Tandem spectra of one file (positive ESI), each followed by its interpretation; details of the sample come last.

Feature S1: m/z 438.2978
'266.2838': 1.00 = C18H36N+ | '284.2942': 0.45 = C18H38NO+ | '402.3366': 0.26 | '438.2980': 0.25 = precursor | '420.2887': 0.25 = C21H43NO5P+ | '385.3076': 0.23 | '95.0854': 0.18 = C7H11+ | '267.2868': 0.16 | '403.3357': 0.15 | '386.3121': 0.15 | '81.0699': 0.15 = C6H9+ | '84.0808': 0.12 = C5H10N+ | '384.3260': 0.09 | '109.1012': 0.09 = C8H13+ | '121.1013': 0.08 = C9H13+ | '404.3251': 0.08 | '135.1168': 0.08 = C10H15+ | '93.0698': 0.08 = C7H9+ | '155.0106': 0.07 = C3H8O5P+ | '119.0856': 0.07 = C9H11+ | '97.1011': 0.06 = C7H13+ | '133.1010': 0.06 = C10H13+ | '83.0856': 0.06 = C6H11+ | '367.2997': 0.06 | '364.2610': 0.05 = C18H39NO4P+ | '67.0546': 0.05 = C5H7+ | '107.0854': 0.05 = C8H11+ | '105.0699': 0.05 = C8H9+.
Interpretation: Likely the lipid LPE O-16:1 (C21H44NO6P, [M+H]+). Confidence 0.88. Observed at 7.6 min.

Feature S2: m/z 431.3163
'97.0648': 1.00 = C6H9O+ | '395.2943': 0.95 = C27H39O2+ | '431.3154': 0.57 = precursor | '177.1277': 0.47 = C12H17O+ | '95.0855': 0.15 = C7H11+ | '413.3033': 0.12 = C27H41O3+ | '367.3004': 0.12 = C26H39O+ | '109.1012': 0.10 = C8H13+ | '238.9159': 0.09 | '229.0973': 0.08 | '377.2834': 0.08 = C27H37O+ | '89.0597': 0.08 | '245.8899': 0.08 | '123.1167': 0.07 = C9H15+ | '220.9055': 0.07 | '125.0599': 0.07 = C7H9O2+ | '157.1011': 0.07 = C12H13+ | '262.2181': 0.07 | '90.9767': 0.07 | '229.8250': 0.07 | '97.1006': 0.07 = C7H13+ | '81.0703': 0.07 = C6H9+ | '163.1119': 0.07 = C11H15O+ | '326.9126': 0.06 | '269.1913': 0.06 | '107.0858': 0.06 = C8H11+ | '53.9875': 0.05.
Interpretation: Likely CC(CCCC(C)C1CCC2C3C(O)CC4=CC(=O)CCC4(C)C3CCC12C)C(=O)O (C27H42O4, [M+H]+). Likely class: Steroids and steroid derivatives. This scan alone may not settle the call. Confidence 0.88. Observed at 7.6 min.
Chance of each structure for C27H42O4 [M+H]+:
0.88 CC(CCCC(C)C1CCC2C3C(O)CC4=CC(=O)CCC4(C)C3CCC12C)C(=O)O
0.12 something else

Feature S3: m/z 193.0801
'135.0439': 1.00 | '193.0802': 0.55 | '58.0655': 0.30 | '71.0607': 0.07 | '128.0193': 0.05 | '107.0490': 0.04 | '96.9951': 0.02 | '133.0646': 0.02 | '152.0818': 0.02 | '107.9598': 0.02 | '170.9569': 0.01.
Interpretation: No annotation. Observed at 7.9 min.

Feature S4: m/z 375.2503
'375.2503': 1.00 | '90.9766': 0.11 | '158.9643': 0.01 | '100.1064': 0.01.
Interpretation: Best ion formula, uncertain: C21H36NaO4+. Observed at 8.3 min.

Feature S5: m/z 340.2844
'340.2846': 1.00 = precursor | '90.9767': 0.29 | '60.0448': 0.25 = C2H6NO+ | '220.9351': 0.21 | '280.2627': 0.12 = C18H34NO+ | '83.0855': 0.09 = C6H11+ | '95.0856': 0.08 = C7H11+ | '97.1010': 0.06 = C7H13+ | '109.1015': 0.06 = C8H13+ | '139.0532': 0.06 | '71.0862': 0.05 = C5H11+.
Interpretation: Best ion formula, uncertain: C20H38NO3+. Confidence 0.77. Observed at 8.5 min.
Chance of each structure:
0.16 3-[(E)-hexadec-1-enyl]oxolane-2,5-dione, CCCCCCCCCCCCCCC=CC1CC(=O)OC1=O as [M+NH4]+
0.08 N-[(E,2S)-1-hydroxy-3-oxooctadec-4-en-2-yl]acetamide, CCCCCCCCCCCCCC=CC(=O)C(CO)NC(C)=O as [M+H]+
0.06 [(Z,2S,3R)-2-acetamidohexadec-11-en-3-yl] acetate, CCCCC=CCCCCCCCC(OC(C)=O)C(C)NC(C)=O as [M+H]+
0.05 [(2S,3R)-2-acetamidohexadec-15-en-3-yl] acetate, C=CCCCCCCCCCCCC(OC(C)=O)C(C)NC(C)=O as [M+H]+
0.65 something else

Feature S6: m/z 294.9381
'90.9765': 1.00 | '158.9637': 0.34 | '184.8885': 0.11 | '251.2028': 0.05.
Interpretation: Reads as inorganic or metal-containing ion. Confidence 0.80. Observed at 8.6 min.

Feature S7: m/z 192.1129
'71.0606': 1.00 = C3H7N2+ | '192.1120': 0.77 = precursor | '150.1027': 0.37 = C8H12N3+ | '96.9951': 0.22 | '109.0758': 0.18 = C6H9N2+ | '149.0818': 0.18 | '133.0645': 0.15 = C9H9O+ | '123.9726': 0.10 | '147.0913': 0.09 = C9H11N2+ | '60.0501': 0.08 | '95.8859': 0.08 | '71.9435': 0.07.
Interpretation: C10H14N3O+; most likely C10H13N3O as [M+H]+. No structure assigned. Confidence 0.72. Observed at 10.0 min.

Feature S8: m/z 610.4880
'311.2934': 1.00 = C20H39O2+ | '312.2977': 0.11 | '282.2780': 0.10 = C18H36NO+ | '310.3103': 0.08 = C20H40NO+ | '89.0598': 0.06 | '133.0861': 0.05 | '281.2944': 0.05 | '309.3241': 0.03 | '565.5671': 0.02 | '299.3055': 0.02 | '95.0855': 0.02 | '508.6734': 0.02 | '327.3369': 0.02 | '101.1330': 0.01 | '467.3329': 0.01 | '111.0987': 0.01 | '71.0856': 0.01 | '82.0051': 0.01.
Interpretation: [M+NH4]+ of C32H64O9; a weak lead is CCCCCCCCCCCCCCCCCC(=O)OCCOCCOCCOCCOCCOCCOCCO or something close to it. Likely class: Fatty Acyls. Confidence 0.64. Observed at 10.0 min.
Chance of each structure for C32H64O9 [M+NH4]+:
0.64 CCCCCCCCCCCCCCCCCC(=O)OCCOCCOCCOCCOCCOCCOCCO
0.36 something else

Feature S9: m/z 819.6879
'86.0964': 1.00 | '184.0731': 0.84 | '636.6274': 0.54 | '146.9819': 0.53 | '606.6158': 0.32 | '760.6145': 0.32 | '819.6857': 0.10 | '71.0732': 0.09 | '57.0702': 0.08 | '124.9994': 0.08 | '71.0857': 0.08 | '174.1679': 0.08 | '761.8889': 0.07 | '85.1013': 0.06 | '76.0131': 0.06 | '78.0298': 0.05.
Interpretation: Mass differences fit C3H9N to 760.6145. Observed at 10.0 min.

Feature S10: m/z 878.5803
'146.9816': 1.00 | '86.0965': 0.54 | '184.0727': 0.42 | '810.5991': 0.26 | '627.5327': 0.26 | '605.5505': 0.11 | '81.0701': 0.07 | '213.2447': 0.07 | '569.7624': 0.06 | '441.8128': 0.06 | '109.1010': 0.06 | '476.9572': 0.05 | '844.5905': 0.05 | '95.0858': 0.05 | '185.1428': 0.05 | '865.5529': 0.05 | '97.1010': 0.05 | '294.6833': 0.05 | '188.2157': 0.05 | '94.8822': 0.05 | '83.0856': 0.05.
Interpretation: Unknown. Observed at 10.1 min.

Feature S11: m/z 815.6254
'184.0732': 1.00 = C5H15NO4P+ | '185.0766': 0.13 | '86.0964': 0.11 = C5H12N+ | '124.9997': 0.05 = C2H6O4P+ | '186.0775': 0.02 | '60.0811': 0.02 | '87.0996': 0.01 | '104.1067': 0.01.
Interpretation: Best ion formula, uncertain: C45H88N2O8P+. This ion alone may not settle the call. Confidence 0.59. Observed at 10.2 min.

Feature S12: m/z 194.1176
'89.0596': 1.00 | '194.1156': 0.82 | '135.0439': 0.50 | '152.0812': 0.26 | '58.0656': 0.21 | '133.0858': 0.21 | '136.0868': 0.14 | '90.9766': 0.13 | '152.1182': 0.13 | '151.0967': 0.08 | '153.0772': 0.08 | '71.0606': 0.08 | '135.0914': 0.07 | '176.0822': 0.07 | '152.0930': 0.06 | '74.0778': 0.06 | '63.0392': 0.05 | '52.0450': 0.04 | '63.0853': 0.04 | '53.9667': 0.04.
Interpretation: Mass differences fit C3H9N to 135.0439. Observed at 10.5 min.

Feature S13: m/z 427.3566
'165.0909': 1.00 = C10H13O2+ | '69.0703': 0.26 = C5H9+ | '83.0857': 0.13 = C6H11+ | '205.1223': 0.13 = C13H17O2+ | '191.1063': 0.06 = C12H15O2+ | '95.0854': 0.06 = C7H11+ | '149.0959': 0.06 = C10H13O+ | '163.1116': 0.05 = C11H15O+ | '57.0702': 0.05 = C4H9+ | '427.3593': 0.04 = precursor | '166.0943': 0.04 | '177.0907': 0.04 = C11H13O2+ | '81.0700': 0.04 | '203.1070': 0.03 | '179.1073': 0.03 | '97.1013': 0.03 | '170.9113': 0.03 | '289.2595': 0.03 | '191.1516': 0.03 | '354.2260': 0.03 | '55.0547': 0.03 | '109.1003': 0.03 | '67.0421': 0.03 | '257.9095': 0.02 | '88.0134': 0.02 | '107.0855': 0.02 | '106.1312': 0.02 | '82.1184': 0.02.
Interpretation: [M+H]+ of C29H46O2; a weak lead is CC(C)=CCCC(C)=CCCC(C)CCCC1(C)CCc2c(C)c(O)c(C)c(C)c2O1 or something close to it. Likely class: Prenol lipids. Confidence 0.52. Observed at 10.9 min.
Chance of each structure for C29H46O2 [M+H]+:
0.36 CC(C)=CCCC(C)=CCCC(C)CCCC1(C)CCc2c(C)c(O)c(C)c(C)c2O1
0.64 something else

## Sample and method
Sample origin: Homo sapiens
Acquired on: Q Exactive
This injection: material: serum (NIST SRM 1950); method: Luna 1.6 um C18 PS; dose: dilution factor 5; extract: 80% ethanol
Project: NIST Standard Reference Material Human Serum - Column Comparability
Tags: GNPS, NIST, Serum, Chromatography
Repository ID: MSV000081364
